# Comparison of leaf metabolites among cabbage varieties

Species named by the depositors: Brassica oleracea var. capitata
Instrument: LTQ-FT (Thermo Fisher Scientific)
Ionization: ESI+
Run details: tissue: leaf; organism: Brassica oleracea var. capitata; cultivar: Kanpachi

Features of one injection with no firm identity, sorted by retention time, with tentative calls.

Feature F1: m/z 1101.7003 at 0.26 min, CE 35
[665.2352, 999] C30H33N8O10+ | [1083.5966, 238] | [647.1965, 230] C32H31N4O11+ | [1043.4504, 148] | [485.2771, 116] | [607.1812, 93] C28H27N6O10+ | [486.1553, 80] | [892.3529, 65] | [504.2410, 50] | [339.2445, 47]
[891.5549, 41] | [970.4878, 36] | [391.2363, 33] | [514.3140, 31]
Tentatively Aureobasidin A, CCC(C)C1NC(=O)C2CCCN2C(=O)C(Cc2ccccc2)N(C)C(=O)C(Cc2ccccc2)NC(=O)C(C(C)C)N(C)C(=O)C(C(C)CC)OC(=O)C(C(C)(C)O)N(C)C(=O)C(CC(C)C)NC(=O)C(C(C)C)N(C)C1=O or a related isomer (C60H92N8O11, [M+H]+). A better scan would help confirm this. Estimated probability 0.52.
Chance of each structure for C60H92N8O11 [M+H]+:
  Aureobasidin A, CCC(C)C1NC(=O)C2CCCN2C(=O)C(Cc2ccccc2)N(C)C(=O)C(Cc2ccccc2)NC(=O)C(C(C)C)N(C)C(=O)C(C(C)CC)OC(=O)C(C(C)(C)O)N(C)C(=O)C(CC(C)C)NC(=O)C(C(C)C)N(C)C1=O, p=0.52
  CCC(C)C1OC(=O)C(C(C)(C)O)N(C)C(=O)C(CC(C)C)NC(=O)C(C(C)C)N(C)C(=O)C(CC(C)C)NC(=O)C2CCCN2C(=O)C(Cc2ccccc2)N(C)C(=O)C(Cc2ccccc2)NC(=O)C(C(C)C)N(C)C1=O, p=0.10
  CCC(C)C1NC(=O)C2CCCN2C(=O)C(Cc2ccccc2)N(C)C(=O)C(Cc2ccccc2)NC(=O)C(C(C)C)N(C)C(=O)C(C(C)CC)OC(=O)C(C(O)CC)N(C)C(=O)C(CC(C)C)NC(=O)C(C(C)C)N(C)C1=O, p=0.04
  CCC(C)C1N=C(O)C2CCCN2C(=O)C(C(O)c2ccccc2)N(C)C(=O)C(Cc2ccccc2)N=C(O)C(C(C)C)N(C)C(=O)C(C(C)CC)OC(=O)C(C(C)C)N(C)C(=O)C(CC(C)C)N=C(O)C(C(C)C)N(C)C1=O, p=0.04
  CCC(C)C1NC(=O)C2CCCN2C(=O)C(Cc2ccccc2)N(C)C(=O)C(Cc2ccccc2)NC(=O)C(C(C)C)N(C)C(=O)C(C(C)CC)OC(=O)C(C(C)CO)N(C)C(=O)C(CC(C)C)NC(=O)C(C(C)C)N(C)C1=O, p=0.03
  something else, p=0.27

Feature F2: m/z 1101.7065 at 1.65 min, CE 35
[665.2482, 999] C33H37N4O11+ | [647.2963, 303] | [1083.7573, 259] | [1043.3899, 188] | [485.3471, 182] | [607.2170, 100] | [486.2413, 89] | [339.2591, 77] | [891.4056, 75] | [892.4918, 68]
[1083.1438, 64] | [970.3292, 59] | [988.4189, 59] | [834.2103, 47] | [357.0421, 33] | [504.4552, 31]
Tentatively Aureobasidin A, CCC(C)C1NC(=O)C2CCCN2C(=O)C(Cc2ccccc2)N(C)C(=O)C(Cc2ccccc2)NC(=O)C(C(C)C)N(C)C(=O)C(C(C)CC)OC(=O)C(C(C)(C)O)N(C)C(=O)C(CC(C)C)NC(=O)C(C(C)C)N(C)C1=O or a related isomer (C60H92N8O11, [M+H]+). A better scan would help confirm this. Estimated probability 0.52.
Chance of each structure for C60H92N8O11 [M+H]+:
  Aureobasidin A, CCC(C)C1NC(=O)C2CCCN2C(=O)C(Cc2ccccc2)N(C)C(=O)C(Cc2ccccc2)NC(=O)C(C(C)C)N(C)C(=O)C(C(C)CC)OC(=O)C(C(C)(C)O)N(C)C(=O)C(CC(C)C)NC(=O)C(C(C)C)N(C)C1=O, p=0.52
  CCC(C)C1OC(=O)C(C(C)(C)O)N(C)C(=O)C(CC(C)C)NC(=O)C(C(C)C)N(C)C(=O)C(CC(C)C)NC(=O)C2CCCN2C(=O)C(Cc2ccccc2)N(C)C(=O)C(Cc2ccccc2)NC(=O)C(C(C)C)N(C)C1=O, p=0.09
  CCC(C)C1NC(=O)C2CCCN2C(=O)C(Cc2ccccc2)N(C)C(=O)C(Cc2ccccc2)NC(=O)C(C(C)C)N(C)C(=O)C(C(C)CC)OC(=O)C(C(O)CC)N(C)C(=O)C(CC(C)C)NC(=O)C(C(C)C)N(C)C1=O, p=0.04
  CCC(C)C1N=C(O)C2CCCN2C(=O)C(C(O)c2ccccc2)N(C)C(=O)C(Cc2ccccc2)N=C(O)C(C(C)C)N(C)C(=O)C(C(C)CC)OC(=O)C(C(C)C)N(C)C(=O)C(CC(C)C)N=C(O)C(C(C)C)N(C)C1=O, p=0.03
  CCC(C)C1NC(=O)C2CCN(C2)C(=O)C(Cc2ccccc2)N(C)C(=O)C(Cc2ccccc2)NC(=O)C(C(C)C)N(C)C(=O)C(C(C)CC)OC(=O)C(C(C)(C)O)N(C)C(=O)C(CC(C)C)NC(=O)C(C(C)C)N(C)C1=O, p=0.03
  something else, p=0.29

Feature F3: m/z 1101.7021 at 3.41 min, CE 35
[665.2537, 999] C32H37N6O10+ | [1083.6230, 296] | [647.2666, 286] | [1043.3871, 180] | [485.3141, 159] | [486.2391, 87] | [607.2625, 85] | [891.4993, 69] C46H67N8O10+ | [504.2675, 47] | [339.1448, 45]
[988.5376, 44] | [1073.4795, 42] | [391.1761, 39] | [892.5272, 38] | [970.3448, 37] | [598.2280, 34] | [632.3926, 32]
Tentatively Aureobasidin A, CCC(C)C1NC(=O)C2CCCN2C(=O)C(Cc2ccccc2)N(C)C(=O)C(Cc2ccccc2)NC(=O)C(C(C)C)N(C)C(=O)C(C(C)CC)OC(=O)C(C(C)(C)O)N(C)C(=O)C(CC(C)C)NC(=O)C(C(C)C)N(C)C1=O or a related isomer (C60H92N8O11, [M+H]+). A better scan would help confirm this. Estimated probability 0.52.
Chance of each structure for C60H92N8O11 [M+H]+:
  Aureobasidin A, CCC(C)C1NC(=O)C2CCCN2C(=O)C(Cc2ccccc2)N(C)C(=O)C(Cc2ccccc2)NC(=O)C(C(C)C)N(C)C(=O)C(C(C)CC)OC(=O)C(C(C)(C)O)N(C)C(=O)C(CC(C)C)NC(=O)C(C(C)C)N(C)C1=O, p=0.52
  CCC(C)C1OC(=O)C(C(C)(C)O)N(C)C(=O)C(CC(C)C)NC(=O)C(C(C)C)N(C)C(=O)C(CC(C)C)NC(=O)C2CCCN2C(=O)C(Cc2ccccc2)N(C)C(=O)C(Cc2ccccc2)NC(=O)C(C(C)C)N(C)C1=O, p=0.04
  something else, p=0.44

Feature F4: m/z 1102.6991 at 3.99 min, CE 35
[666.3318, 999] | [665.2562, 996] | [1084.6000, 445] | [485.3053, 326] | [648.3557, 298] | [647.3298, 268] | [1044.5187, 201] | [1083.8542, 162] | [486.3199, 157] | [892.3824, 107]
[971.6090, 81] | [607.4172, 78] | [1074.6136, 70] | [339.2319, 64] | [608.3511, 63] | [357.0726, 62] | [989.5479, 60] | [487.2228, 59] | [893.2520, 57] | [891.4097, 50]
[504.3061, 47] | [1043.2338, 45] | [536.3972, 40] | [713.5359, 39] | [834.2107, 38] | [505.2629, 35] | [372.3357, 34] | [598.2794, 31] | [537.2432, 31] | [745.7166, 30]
Tentatively Aureobasidin A, CCC(C)C1NC(=O)C2CCCN2C(=O)C(Cc2ccccc2)N(C)C(=O)C(Cc2ccccc2)NC(=O)C(C(C)C)N(C)C(=O)C(C(C)CC)OC(=O)C(C(C)(C)O)N(C)C(=O)C(CC(C)C)NC(=O)C(C(C)C)N(C)C1=O or a related isomer (C60H92N8O11, [M+H]+). The selected precursor is its M+1 isotope peak. Estimated probability 0.52.

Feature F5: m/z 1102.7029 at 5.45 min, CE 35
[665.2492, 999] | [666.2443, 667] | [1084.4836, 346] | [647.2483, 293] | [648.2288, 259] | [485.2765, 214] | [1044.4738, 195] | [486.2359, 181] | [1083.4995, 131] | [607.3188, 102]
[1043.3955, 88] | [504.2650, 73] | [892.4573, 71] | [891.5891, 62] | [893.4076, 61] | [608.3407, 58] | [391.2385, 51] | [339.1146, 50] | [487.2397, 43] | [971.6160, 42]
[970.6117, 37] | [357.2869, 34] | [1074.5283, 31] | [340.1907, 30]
Tentatively Aureobasidin A, CCC(C)C1NC(=O)C2CCCN2C(=O)C(Cc2ccccc2)N(C)C(=O)C(Cc2ccccc2)NC(=O)C(C(C)C)N(C)C(=O)C(C(C)CC)OC(=O)C(C(C)(C)O)N(C)C(=O)C(CC(C)C)NC(=O)C(C(C)C)N(C)C1=O or a related isomer (C60H92N8O11, [M+H]+). The selected precursor is its M+1 isotope peak. Estimated probability 0.52.

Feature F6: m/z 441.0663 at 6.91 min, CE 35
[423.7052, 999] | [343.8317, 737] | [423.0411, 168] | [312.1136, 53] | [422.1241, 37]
Likely inorganic or metal-containing ion. Estimated probability 0.65.

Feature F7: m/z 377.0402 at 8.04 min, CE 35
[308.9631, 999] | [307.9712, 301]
Likely inorganic or metal-containing ion. A better scan would help confirm this. Estimated probability 0.78.

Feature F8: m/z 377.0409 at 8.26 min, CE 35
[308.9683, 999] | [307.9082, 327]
Likely inorganic or metal-containing ion. A better scan would help confirm this. Estimated probability 0.78.

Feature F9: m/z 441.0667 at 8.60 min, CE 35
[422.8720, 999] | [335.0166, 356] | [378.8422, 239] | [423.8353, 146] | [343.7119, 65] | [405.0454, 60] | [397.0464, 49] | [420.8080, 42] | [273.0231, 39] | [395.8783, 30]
Likely inorganic or metal-containing ion. Estimated probability 0.65.

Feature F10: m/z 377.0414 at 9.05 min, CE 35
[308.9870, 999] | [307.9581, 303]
Likely inorganic or metal-containing ion. A better scan would help confirm this. Estimated probability 0.78.

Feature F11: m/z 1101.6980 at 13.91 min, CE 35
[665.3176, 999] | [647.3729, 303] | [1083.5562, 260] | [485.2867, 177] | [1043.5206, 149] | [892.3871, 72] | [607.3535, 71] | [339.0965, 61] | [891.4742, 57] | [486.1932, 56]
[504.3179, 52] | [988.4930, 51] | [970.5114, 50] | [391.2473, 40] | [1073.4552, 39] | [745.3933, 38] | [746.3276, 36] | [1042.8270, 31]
Tentatively Aureobasidin A, CCC(C)C1NC(=O)C2CCCN2C(=O)C(Cc2ccccc2)N(C)C(=O)C(Cc2ccccc2)NC(=O)C(C(C)C)N(C)C(=O)C(C(C)CC)OC(=O)C(C(C)(C)O)N(C)C(=O)C(CC(C)C)NC(=O)C(C(C)C)N(C)C1=O or a related isomer (C60H92N8O11, [M+H]+). A better scan would help confirm this. Estimated probability 0.52.
Chance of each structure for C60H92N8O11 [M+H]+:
  Aureobasidin A, CCC(C)C1NC(=O)C2CCCN2C(=O)C(Cc2ccccc2)N(C)C(=O)C(Cc2ccccc2)NC(=O)C(C(C)C)N(C)C(=O)C(C(C)CC)OC(=O)C(C(C)(C)O)N(C)C(=O)C(CC(C)C)NC(=O)C(C(C)C)N(C)C1=O, p=0.52
  CCC(C)C1OC(=O)C(C(C)(C)O)N(C)C(=O)C(CC(C)C)NC(=O)C(C(C)C)N(C)C(=O)C(CC(C)C)NC(=O)C2CCCN2C(=O)C(Cc2ccccc2)N(C)C(=O)C(Cc2ccccc2)NC(=O)C(C(C)C)N(C)C1=O, p=0.03
  something else, p=0.45

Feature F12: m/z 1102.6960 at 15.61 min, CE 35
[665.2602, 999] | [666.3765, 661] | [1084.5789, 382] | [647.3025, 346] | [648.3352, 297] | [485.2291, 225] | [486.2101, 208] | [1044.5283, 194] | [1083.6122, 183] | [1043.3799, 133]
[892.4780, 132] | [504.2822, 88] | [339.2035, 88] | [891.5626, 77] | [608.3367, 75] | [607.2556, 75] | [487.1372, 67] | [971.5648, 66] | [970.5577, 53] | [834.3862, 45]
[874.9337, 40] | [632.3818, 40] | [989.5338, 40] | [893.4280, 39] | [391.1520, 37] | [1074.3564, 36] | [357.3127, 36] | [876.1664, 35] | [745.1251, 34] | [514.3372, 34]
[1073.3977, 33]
Tentatively Aureobasidin A, CCC(C)C1NC(=O)C2CCCN2C(=O)C(Cc2ccccc2)N(C)C(=O)C(Cc2ccccc2)NC(=O)C(C(C)C)N(C)C(=O)C(C(C)CC)OC(=O)C(C(C)(C)O)N(C)C(=O)C(CC(C)C)NC(=O)C(C(C)C)N(C)C1=O or a related isomer (C60H92N8O11, [M+H]+). Class: Peptidomimetics. The selected precursor is its M+1 isotope peak. Estimated probability 0.52.

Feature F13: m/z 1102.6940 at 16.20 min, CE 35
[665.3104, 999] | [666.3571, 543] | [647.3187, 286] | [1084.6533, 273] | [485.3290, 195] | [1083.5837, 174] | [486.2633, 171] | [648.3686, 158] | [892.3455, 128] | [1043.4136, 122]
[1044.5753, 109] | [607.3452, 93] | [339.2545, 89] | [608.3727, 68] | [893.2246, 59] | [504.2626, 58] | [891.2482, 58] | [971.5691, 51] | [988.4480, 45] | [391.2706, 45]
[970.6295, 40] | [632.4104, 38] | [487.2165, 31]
Tentatively Aureobasidin A, CCC(C)C1NC(=O)C2CCCN2C(=O)C(Cc2ccccc2)N(C)C(=O)C(Cc2ccccc2)NC(=O)C(C(C)C)N(C)C(=O)C(C(C)CC)OC(=O)C(C(C)(C)O)N(C)C(=O)C(CC(C)C)NC(=O)C(C(C)C)N(C)C1=O or a related isomer (C60H92N8O11, [M+H]+). The selected precursor is its M+1 isotope peak. Estimated probability 0.52.

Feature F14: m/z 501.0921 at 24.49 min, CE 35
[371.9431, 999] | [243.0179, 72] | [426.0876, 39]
Likely inorganic or metal-containing ion. Estimated probability 0.65.

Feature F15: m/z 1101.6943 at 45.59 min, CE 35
[665.2609, 999] C32H37N6O10+ | [1083.6039, 310] | [647.2299, 296] | [1043.5641, 220] | [485.3201, 173] | [607.2450, 82] | [1082.9882, 78] | [486.2612, 67] | [892.4282, 55] | [339.2717, 47] C13H35N6O4+
[745.3541, 44] | [891.3995, 44] | [357.3098, 40] | [970.5269, 37] | [598.2729, 34] | [391.1978, 32] | [1073.4059, 32] | [632.2312, 32]
Tentatively Aureobasidin A, CCC(C)C1NC(=O)C2CCCN2C(=O)C(Cc2ccccc2)N(C)C(=O)C(Cc2ccccc2)NC(=O)C(C(C)C)N(C)C(=O)C(C(C)CC)OC(=O)C(C(C)(C)O)N(C)C(=O)C(CC(C)C)NC(=O)C(C(C)C)N(C)C1=O or a related isomer (C60H92N8O11, [M+H]+). A better scan would help confirm this. Estimated probability 0.52.
Chance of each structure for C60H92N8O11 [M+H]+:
  Aureobasidin A, CCC(C)C1NC(=O)C2CCCN2C(=O)C(Cc2ccccc2)N(C)C(=O)C(Cc2ccccc2)NC(=O)C(C(C)C)N(C)C(=O)C(C(C)CC)OC(=O)C(C(C)(C)O)N(C)C(=O)C(CC(C)C)NC(=O)C(C(C)C)N(C)C1=O, p=0.52
  CCC(C)C1OC(=O)C(C(C)(C)O)N(C)C(=O)C(CC(C)C)NC(=O)C(C(C)C)N(C)C(=O)C(CC(C)C)NC(=O)C2CCCN2C(=O)C(Cc2ccccc2)N(C)C(=O)C(Cc2ccccc2)NC(=O)C(C(C)C)N(C)C1=O, p=0.06
  something else, p=0.42

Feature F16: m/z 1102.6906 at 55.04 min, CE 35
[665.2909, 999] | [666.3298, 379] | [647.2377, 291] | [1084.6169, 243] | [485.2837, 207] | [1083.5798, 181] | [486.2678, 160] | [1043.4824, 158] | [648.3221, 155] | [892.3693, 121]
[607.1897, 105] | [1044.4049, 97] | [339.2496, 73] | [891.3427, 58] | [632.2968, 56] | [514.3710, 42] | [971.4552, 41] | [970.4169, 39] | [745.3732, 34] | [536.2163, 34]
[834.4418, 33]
Tentatively Aureobasidin A, CCC(C)C1NC(=O)C2CCCN2C(=O)C(Cc2ccccc2)N(C)C(=O)C(Cc2ccccc2)NC(=O)C(C(C)C)N(C)C(=O)C(C(C)CC)OC(=O)C(C(C)(C)O)N(C)C(=O)C(CC(C)C)NC(=O)C(C(C)C)N(C)C1=O or a related isomer (C60H92N8O11, [M+H]+). The selected precursor is its M+1 isotope peak. Estimated probability 0.58.

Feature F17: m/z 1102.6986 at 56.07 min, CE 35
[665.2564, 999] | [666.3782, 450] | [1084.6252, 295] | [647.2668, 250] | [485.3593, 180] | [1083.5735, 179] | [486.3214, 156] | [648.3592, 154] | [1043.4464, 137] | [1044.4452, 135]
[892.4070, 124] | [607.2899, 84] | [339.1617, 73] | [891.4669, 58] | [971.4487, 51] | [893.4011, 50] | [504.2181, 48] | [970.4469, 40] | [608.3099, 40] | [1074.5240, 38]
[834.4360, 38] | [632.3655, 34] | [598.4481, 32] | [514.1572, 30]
Tentatively Aureobasidin A, CCC(C)C1NC(=O)C2CCCN2C(=O)C(Cc2ccccc2)N(C)C(=O)C(Cc2ccccc2)NC(=O)C(C(C)C)N(C)C(=O)C(C(C)CC)OC(=O)C(C(C)(C)O)N(C)C(=O)C(CC(C)C)NC(=O)C(C(C)C)N(C)C1=O or a related isomer (C60H92N8O11, [M+H]+). The selected precursor is its M+1 isotope peak. Estimated probability 0.52.

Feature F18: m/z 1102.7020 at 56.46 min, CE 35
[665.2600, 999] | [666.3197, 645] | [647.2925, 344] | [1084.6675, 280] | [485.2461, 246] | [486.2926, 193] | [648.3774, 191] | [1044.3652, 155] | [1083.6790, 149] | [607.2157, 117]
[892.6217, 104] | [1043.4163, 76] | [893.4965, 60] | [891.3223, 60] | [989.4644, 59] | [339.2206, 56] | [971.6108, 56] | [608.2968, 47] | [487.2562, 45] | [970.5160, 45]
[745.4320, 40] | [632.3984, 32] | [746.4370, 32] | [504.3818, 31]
Tentatively Aureobasidin A, CCC(C)C1NC(=O)C2CCCN2C(=O)C(Cc2ccccc2)N(C)C(=O)C(Cc2ccccc2)NC(=O)C(C(C)C)N(C)C(=O)C(C(C)CC)OC(=O)C(C(C)(C)O)N(C)C(=O)C(CC(C)C)NC(=O)C(C(C)C)N(C)C1=O or a related isomer (C60H92N8O11, [M+H]+). Class: Peptidomimetics. The selected precursor is its M+1 isotope peak. Estimated probability 0.52.
